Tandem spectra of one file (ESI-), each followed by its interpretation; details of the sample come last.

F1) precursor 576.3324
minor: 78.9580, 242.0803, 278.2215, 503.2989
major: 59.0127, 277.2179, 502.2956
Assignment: Likely formula C26H48NO7P ([M+CH3COO]-, ion C28H51NO9P-). Likely class: Glycerophospholipids. Confidence 0.85. Collision energy 27.5.
Peak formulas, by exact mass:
277.2179: C18H29O2-
502.2956: C25H45NO7P- (loss of C3H6O2)

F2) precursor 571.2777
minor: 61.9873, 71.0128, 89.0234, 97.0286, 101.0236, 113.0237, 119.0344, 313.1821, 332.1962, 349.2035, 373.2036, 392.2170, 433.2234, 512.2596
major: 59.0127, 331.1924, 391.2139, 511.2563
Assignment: Ranked ion formulas (unconfirmed): C29H39N4O8- 0.11. Losses from the precursor: C2H4O2 to 511.2563, C6H12O6 to 391.2139. Collision energy 27.5.

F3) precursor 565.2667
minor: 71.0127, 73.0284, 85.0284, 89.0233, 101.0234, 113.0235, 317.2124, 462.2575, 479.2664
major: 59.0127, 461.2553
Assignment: Ranked ion formulas (unconfirmed): C30H37N4O7- 0.08. Losses from the precursor: C3H2O3 to 479.2664. Collision energy 27.5.

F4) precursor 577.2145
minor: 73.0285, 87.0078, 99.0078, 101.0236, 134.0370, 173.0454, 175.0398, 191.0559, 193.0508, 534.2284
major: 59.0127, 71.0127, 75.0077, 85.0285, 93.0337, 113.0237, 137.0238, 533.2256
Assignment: Likely formula C25H38O15 ([M-H]-, ion C25H37O15-). Collision energy 27.5.

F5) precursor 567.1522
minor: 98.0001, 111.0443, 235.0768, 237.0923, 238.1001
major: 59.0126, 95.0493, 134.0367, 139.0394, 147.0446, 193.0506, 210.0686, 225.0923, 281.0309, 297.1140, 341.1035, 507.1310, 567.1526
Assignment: Ranked ion formulas (unconfirmed): C30H23N4O8- 0.11. Losses from the precursor: C2H4O2 to 507.1310. Collision energy 27.5.

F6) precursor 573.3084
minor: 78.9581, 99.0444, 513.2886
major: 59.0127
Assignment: Ranked ion formulas (unconfirmed): C33H41N4O5- 0.16. Collision energy 27.5.

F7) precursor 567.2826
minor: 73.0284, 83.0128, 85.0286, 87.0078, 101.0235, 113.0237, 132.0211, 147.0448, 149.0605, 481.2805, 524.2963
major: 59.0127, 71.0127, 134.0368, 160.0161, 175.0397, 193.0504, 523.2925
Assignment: Likely formula C29H44O11 ([M-H]-, ion C29H43O11-). Confidence 0.89. Collision energy 27.5.
Peak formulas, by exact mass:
134.0368: C8H6O2-•
147.0448: C9H7O2-
149.0605: C9H9O2-
175.0397: C10H7O3-
193.0504: C10H9O4-
481.2805: C26H41O8- (loss of C3H2O3)
523.2925: C28H43O9- (loss of CO2)

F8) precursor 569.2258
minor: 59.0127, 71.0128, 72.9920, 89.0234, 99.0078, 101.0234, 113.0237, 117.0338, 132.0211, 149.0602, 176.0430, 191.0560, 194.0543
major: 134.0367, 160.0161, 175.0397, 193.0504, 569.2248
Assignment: Ranked ion formulas (unconfirmed): C28H33N4O9- 0.09. Collision energy 27.5.

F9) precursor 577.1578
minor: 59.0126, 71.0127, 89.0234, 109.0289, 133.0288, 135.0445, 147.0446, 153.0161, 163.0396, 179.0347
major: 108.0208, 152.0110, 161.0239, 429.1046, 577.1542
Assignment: Ranked ion formulas (unconfirmed): C28H25N4O10- 0.09. Fragments with one fitting formula: 108.0208 C4H2N3O-. Collision energy 27.5.

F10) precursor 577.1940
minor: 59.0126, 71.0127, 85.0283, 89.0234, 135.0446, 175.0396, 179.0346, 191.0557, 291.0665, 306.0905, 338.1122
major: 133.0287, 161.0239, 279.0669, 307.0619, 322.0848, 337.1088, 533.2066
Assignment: Ranked ion formulas (unconfirmed): C29H29N4O9- 0.10. Losses from the precursor: CO2 to 533.2066. Collision energy 27.5.

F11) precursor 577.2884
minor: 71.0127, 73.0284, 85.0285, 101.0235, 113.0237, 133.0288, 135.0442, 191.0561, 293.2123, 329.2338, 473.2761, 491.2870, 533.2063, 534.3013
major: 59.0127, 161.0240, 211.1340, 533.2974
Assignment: Ranked ion formulas (unconfirmed): C28H41N4O9- 0.09. Collision energy 27.5.

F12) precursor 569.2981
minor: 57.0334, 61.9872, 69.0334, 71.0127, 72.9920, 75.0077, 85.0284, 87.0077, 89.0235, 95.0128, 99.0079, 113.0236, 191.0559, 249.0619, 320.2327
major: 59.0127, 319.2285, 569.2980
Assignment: Composition C29H45O11-; not identified further. Collision energy 27.5.

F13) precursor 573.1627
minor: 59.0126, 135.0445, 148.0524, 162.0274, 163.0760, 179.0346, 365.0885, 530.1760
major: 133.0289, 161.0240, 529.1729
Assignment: Ranked ion formulas (unconfirmed): C29H25N4O9- 0.10. Losses from the precursor: CO2 to 529.1729. Collision energy 27.5.

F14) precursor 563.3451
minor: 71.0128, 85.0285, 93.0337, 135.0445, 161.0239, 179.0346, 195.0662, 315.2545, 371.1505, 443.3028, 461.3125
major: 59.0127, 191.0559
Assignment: Ranked ion formulas (unconfirmed): C29H47N4O7- 0.20. Collision energy 27.5.

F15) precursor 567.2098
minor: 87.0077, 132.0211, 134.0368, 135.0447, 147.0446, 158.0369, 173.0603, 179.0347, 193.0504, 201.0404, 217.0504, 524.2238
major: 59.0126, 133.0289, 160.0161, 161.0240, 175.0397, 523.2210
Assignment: Ranked ion formulas (unconfirmed): C28H31N4O9- 0.11. Losses from the precursor: CO2 to 523.2210. Collision energy 27.5.

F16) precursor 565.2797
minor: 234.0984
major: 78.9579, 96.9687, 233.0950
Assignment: Likely formula C26H47O11P ([M-H]-, ion C26H46O11P-). Collision energy 27.5.

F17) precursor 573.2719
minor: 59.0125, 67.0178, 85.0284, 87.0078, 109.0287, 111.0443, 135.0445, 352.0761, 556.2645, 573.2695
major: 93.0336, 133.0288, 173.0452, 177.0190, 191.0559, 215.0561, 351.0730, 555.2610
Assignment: Ranked ion formulas (unconfirmed): C32H37N4O6- 0.24. Losses from the precursor: H2O to 555.2610. Collision energy 27.5.

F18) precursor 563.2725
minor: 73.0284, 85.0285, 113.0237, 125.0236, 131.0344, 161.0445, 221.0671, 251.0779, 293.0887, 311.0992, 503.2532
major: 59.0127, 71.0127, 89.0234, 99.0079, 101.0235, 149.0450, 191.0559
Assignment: Ranked ion formulas (unconfirmed): C27H39N4O9- 0.13. Collision energy 27.5.

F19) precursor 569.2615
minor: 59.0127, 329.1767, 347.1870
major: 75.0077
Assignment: Tentative composition C28H41O12-. Collision energy 27.5.

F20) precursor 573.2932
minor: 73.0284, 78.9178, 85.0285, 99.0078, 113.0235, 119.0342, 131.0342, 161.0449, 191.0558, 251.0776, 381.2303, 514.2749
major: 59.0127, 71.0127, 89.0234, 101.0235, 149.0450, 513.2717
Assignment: Ranked ion formulas (unconfirmed): C29H41N4O8- 0.11. Losses from the precursor: C2H4O2 to 513.2717. Collision energy 27.5.

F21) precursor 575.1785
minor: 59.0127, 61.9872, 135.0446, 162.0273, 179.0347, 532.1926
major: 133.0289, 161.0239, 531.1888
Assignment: Tentative composition C28H31O13-. Confidence 0.61. Collision energy 27.5.
Peak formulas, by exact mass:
133.0289: C8H5O2-
135.0446: C8H7O2-
161.0239: C9H5O3-
179.0347: C9H7O4-
531.1888: C27H31O11- (loss of CO2)

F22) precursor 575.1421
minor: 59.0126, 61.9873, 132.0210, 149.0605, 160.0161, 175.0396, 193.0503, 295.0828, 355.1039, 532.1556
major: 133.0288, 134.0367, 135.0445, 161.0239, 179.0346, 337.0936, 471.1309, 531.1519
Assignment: Tentative composition C27H27O14-. Confidence 0.61. Collision energy 27.5.
Peak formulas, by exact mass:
133.0288: C8H5O2-
134.0367: C8H6O2-•
135.0445: C8H7O2-
149.0605: C9H9O2-
161.0239: C9H5O3-
175.0396: C10H7O3-
179.0346: C9H7O4-
193.0503: C10H9O4-
295.0828: C14H15O7-
337.0936: C16H17O8-
355.1039: C16H19O9-
471.1309: C24H23O10- (loss of C3H4O4)
531.1519: C26H27O12- (loss of CO2)

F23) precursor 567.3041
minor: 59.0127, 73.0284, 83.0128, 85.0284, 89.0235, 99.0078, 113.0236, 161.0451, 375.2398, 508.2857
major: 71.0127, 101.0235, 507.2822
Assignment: Ranked ion formulas (unconfirmed): C27H43N4O9- 0.17. Collision energy 27.5.

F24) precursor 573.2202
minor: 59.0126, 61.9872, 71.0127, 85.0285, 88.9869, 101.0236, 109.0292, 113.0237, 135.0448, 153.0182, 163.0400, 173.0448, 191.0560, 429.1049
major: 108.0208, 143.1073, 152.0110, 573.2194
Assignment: Ranked ion formulas (unconfirmed): C27H33N4O10- 0.10. Fragments with one fitting formula: 108.0208 C4H2N3O-. Collision energy 27.5.

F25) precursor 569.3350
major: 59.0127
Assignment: Tentative composition C31H45N4O6-. Confidence 0.71. Collision energy 27.5.

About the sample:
Source given for the study: Solidago canadensis
Mass spectrometer: Q Exactive
Project: Reference metabolome of Solidago canadensis, several tissues, redundant spectra removed
